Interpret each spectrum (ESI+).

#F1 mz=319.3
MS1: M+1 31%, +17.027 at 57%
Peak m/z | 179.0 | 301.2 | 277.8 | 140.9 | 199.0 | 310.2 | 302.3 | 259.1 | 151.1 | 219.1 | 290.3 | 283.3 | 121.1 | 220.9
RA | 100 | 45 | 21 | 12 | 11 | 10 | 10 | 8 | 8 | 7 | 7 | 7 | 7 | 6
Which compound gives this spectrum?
Tentative composition C18H39O4+. This spectrum alone may not be enough to confirm it. Observed at 47.9 min. CE 35.

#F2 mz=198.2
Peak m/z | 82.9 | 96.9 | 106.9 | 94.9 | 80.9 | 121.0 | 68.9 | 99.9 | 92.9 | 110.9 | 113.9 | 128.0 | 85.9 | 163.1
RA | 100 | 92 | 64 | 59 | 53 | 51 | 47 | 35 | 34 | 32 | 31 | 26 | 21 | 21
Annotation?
Tentative composition C12H24NO+. This spectrum alone may not be enough to confirm it. Observed at 49.6 min. CE 35.

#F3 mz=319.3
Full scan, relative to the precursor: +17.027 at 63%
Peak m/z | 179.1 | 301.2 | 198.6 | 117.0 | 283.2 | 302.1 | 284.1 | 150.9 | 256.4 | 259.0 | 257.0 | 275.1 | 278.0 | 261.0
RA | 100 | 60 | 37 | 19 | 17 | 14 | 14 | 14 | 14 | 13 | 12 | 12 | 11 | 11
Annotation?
Tentative composition C18H39O4+. This spectrum alone may not be enough to confirm it. Observed at 48.5 min. CE 35.

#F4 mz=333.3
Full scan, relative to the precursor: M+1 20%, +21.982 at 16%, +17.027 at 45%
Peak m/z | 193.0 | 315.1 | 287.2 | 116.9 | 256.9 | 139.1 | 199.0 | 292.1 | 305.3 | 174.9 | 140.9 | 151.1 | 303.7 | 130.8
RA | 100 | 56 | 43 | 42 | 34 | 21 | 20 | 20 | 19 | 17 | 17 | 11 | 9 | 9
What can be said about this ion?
Tentative composition C19H41O4+. This spectrum alone may not be enough to confirm it. Observed at 48.4 min. CE 35.

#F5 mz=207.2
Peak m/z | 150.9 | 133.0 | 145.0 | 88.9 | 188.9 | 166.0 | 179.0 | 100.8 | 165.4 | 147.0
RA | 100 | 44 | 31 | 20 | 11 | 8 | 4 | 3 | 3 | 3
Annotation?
Tentative composition C10H23O4+. This spectrum alone may not be enough to confirm it. Observed at 49.9 min. CE 35.

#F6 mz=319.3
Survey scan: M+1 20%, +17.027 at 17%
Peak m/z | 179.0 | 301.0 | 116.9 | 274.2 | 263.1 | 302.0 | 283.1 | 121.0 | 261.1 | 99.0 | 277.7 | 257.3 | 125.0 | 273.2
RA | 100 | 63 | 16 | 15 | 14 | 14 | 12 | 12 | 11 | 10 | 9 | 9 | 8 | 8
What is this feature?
Tentative composition C18H39O4+. This spectrum alone may not be enough to confirm it. Observed at 49.4 min. CE 35.

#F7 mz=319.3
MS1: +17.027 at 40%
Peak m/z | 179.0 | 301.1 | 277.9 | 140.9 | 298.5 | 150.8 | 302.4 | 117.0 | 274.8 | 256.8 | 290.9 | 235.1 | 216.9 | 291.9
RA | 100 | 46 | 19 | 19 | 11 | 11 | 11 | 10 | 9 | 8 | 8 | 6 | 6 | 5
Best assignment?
Tentative composition C18H39O4+. This spectrum alone may not be enough to confirm it. Observed at 47.9 min. CE 35.

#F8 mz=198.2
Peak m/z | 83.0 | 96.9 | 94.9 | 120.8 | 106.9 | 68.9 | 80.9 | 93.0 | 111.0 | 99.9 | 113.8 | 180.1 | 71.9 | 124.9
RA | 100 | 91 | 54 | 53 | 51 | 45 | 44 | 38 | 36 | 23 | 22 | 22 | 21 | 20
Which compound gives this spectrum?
Tentative composition C12H24NO+. This spectrum alone may not be enough to confirm it. Observed at 48.8 min. CE 35.

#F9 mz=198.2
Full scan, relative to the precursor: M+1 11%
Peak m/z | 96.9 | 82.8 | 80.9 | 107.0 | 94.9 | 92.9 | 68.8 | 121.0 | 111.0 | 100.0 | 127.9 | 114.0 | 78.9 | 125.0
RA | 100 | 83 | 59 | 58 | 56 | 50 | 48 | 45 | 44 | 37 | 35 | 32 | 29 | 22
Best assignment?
Tentative composition C12H24NO+. This spectrum alone may not be enough to confirm it. Observed at 50.1 min. CE 35.

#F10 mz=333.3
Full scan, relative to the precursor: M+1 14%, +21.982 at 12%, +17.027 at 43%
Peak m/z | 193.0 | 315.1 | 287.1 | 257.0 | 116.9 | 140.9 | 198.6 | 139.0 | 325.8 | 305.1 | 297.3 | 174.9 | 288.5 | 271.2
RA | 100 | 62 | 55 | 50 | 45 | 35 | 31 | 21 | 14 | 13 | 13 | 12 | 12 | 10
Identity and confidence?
Tentative composition C19H41O4+. This spectrum alone may not be enough to confirm it. Observed at 48.8 min. CE 35.

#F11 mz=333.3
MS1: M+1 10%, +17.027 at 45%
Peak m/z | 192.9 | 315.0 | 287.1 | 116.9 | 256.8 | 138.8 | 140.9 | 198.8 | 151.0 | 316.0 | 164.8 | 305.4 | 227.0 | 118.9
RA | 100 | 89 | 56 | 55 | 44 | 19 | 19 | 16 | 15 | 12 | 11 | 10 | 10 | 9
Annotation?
Tentative composition C19H41O4+. This spectrum alone may not be enough to confirm it. Observed at 49.8 min. CE 35.

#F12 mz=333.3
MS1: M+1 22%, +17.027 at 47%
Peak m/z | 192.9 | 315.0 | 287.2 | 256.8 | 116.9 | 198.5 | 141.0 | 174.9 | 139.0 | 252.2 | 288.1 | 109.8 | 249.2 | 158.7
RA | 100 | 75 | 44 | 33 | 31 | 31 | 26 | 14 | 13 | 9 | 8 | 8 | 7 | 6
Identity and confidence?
Tentative composition C19H41O4+. This spectrum alone may not be enough to confirm it. Observed at 48.0 min. CE 35.

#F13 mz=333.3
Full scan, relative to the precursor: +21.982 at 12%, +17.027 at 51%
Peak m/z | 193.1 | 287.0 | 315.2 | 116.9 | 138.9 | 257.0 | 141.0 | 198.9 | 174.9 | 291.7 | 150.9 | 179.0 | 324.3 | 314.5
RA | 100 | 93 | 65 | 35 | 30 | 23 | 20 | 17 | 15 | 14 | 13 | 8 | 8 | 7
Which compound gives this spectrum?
Tentative composition C19H41O4+. This spectrum alone may not be enough to confirm it. Observed at 49.7 min. CE 35.

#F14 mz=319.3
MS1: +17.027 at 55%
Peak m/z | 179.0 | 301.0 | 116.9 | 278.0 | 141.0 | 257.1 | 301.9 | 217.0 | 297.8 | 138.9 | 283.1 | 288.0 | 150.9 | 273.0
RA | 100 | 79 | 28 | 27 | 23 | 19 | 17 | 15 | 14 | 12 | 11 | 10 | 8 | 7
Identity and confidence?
Tentative composition C18H39O4+. This spectrum alone may not be enough to confirm it. Observed at 49.2 min. CE 35.

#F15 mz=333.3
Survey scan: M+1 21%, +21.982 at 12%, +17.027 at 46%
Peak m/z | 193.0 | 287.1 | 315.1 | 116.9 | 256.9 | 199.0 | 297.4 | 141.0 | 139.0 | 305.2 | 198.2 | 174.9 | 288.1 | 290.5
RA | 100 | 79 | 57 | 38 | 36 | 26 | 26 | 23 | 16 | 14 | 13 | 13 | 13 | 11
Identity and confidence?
Tentative composition C19H41O4+. This spectrum alone may not be enough to confirm it. Observed at 48.0 min. CE 35.

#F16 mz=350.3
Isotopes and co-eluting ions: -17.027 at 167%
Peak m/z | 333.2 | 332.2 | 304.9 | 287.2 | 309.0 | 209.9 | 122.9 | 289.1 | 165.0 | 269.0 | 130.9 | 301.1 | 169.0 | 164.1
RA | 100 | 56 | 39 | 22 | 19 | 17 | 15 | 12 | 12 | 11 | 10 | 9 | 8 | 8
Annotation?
Tentative composition C19H44NO4+. This spectrum alone may not be enough to confirm it. Observed at 49.1 min. CE 35.

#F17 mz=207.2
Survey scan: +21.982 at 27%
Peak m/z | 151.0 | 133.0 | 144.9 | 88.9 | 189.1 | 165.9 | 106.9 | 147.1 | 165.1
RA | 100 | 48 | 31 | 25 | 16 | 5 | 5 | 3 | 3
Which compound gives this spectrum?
Tentative composition C10H23O4+. This spectrum alone may not be enough to confirm it. Observed at 47.7 min. CE 35.

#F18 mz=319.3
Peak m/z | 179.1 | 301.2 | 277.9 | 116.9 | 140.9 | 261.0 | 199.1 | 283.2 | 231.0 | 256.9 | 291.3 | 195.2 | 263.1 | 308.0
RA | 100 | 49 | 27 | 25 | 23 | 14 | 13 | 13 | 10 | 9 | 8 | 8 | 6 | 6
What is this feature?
Tentative composition C18H39O4+. This spectrum alone may not be enough to confirm it. Observed at 49.9 min. CE 35.

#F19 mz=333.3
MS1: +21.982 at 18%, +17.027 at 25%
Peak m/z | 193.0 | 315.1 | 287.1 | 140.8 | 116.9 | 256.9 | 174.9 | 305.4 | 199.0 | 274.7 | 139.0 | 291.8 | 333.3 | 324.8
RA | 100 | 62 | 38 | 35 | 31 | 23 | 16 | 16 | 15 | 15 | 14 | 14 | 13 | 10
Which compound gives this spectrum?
Tentative composition C19H41O4+. This spectrum alone may not be enough to confirm it. Observed at 48.4 min. CE 35.

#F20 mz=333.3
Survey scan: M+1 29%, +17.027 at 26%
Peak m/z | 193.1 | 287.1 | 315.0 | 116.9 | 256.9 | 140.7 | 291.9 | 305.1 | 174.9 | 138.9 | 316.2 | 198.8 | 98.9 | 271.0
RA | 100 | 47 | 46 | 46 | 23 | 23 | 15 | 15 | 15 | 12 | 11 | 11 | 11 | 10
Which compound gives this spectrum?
Tentative composition C19H41O4+. This spectrum alone may not be enough to confirm it. Observed at 49.3 min. CE 35.

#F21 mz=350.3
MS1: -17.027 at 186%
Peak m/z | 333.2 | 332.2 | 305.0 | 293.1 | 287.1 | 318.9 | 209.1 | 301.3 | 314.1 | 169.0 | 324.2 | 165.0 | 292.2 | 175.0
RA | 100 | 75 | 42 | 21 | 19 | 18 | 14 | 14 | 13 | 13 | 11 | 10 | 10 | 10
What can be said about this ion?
Tentative composition C19H44NO4+. This spectrum alone may not be enough to confirm it. Observed at 49.2 min. CE 35.

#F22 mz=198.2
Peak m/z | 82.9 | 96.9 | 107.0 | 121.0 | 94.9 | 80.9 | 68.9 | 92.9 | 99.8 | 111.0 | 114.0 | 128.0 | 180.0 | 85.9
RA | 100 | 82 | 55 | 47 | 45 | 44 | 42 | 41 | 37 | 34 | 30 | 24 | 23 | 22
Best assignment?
Tentative composition C12H24NO+. This spectrum alone may not be enough to confirm it. The spectrum may be mixed. Observed at 48.0 min. CE 35.

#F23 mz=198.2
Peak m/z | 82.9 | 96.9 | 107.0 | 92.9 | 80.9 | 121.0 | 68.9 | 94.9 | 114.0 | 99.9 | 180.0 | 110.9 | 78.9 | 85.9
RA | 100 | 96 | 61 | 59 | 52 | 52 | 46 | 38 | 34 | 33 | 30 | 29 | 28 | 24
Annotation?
Tentative composition C12H24NO+. This spectrum alone may not be enough to confirm it. Observed at 49.7 min. CE 35.

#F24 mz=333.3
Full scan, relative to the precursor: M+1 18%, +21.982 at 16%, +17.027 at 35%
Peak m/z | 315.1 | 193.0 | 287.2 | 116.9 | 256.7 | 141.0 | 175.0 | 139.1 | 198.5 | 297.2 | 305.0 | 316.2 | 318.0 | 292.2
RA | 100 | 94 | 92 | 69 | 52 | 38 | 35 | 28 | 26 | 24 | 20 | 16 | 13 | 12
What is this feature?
Tentative composition C19H41O4+. This spectrum alone may not be enough to confirm it. Observed at 50.2 min. CE 35.

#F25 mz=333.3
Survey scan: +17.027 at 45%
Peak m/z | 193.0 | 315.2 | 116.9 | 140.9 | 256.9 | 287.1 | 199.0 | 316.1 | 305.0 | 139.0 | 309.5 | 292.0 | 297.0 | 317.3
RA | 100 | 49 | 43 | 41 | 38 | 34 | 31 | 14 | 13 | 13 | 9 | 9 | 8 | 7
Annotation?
Tentative composition C19H41O4+. This spectrum alone may not be enough to confirm it. Observed at 48.9 min. CE 35.

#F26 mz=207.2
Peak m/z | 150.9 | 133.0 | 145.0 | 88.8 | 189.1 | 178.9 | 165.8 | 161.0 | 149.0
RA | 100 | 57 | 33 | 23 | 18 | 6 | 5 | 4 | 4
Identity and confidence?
Tentative composition C10H23O4+. This spectrum alone may not be enough to confirm it. Observed at 49.5 min. CE 35.

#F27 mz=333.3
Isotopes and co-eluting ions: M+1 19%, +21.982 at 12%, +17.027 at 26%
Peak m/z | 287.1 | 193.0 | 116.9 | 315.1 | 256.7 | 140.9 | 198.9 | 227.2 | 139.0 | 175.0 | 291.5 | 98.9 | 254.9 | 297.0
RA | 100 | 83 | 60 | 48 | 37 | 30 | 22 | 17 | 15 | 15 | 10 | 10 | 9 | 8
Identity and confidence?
Tentative composition C19H41O4+. This spectrum alone may not be enough to confirm it. Observed at 50.2 min. CE 35.

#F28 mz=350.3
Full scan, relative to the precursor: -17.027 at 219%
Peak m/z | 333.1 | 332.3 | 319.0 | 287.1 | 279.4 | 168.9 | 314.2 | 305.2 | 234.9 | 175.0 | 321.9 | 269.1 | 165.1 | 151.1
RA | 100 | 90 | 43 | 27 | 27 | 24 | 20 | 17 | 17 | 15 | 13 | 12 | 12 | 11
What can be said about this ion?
Tentative composition C19H44NO4+. This spectrum alone may not be enough to confirm it. Observed at 50.0 min. CE 35.

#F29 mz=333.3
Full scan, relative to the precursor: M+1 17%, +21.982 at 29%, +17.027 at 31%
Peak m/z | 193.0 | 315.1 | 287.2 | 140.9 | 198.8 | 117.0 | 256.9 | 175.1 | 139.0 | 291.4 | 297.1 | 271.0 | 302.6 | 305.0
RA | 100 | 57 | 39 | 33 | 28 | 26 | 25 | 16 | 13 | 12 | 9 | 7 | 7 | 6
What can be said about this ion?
Tentative composition C19H41O4+. This spectrum alone may not be enough to confirm it. Observed at 49.3 min. CE 35.

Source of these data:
Acquired on: LTQ-FT (Thermo Fisher Scientific)
Run details: blank or medium control
Study: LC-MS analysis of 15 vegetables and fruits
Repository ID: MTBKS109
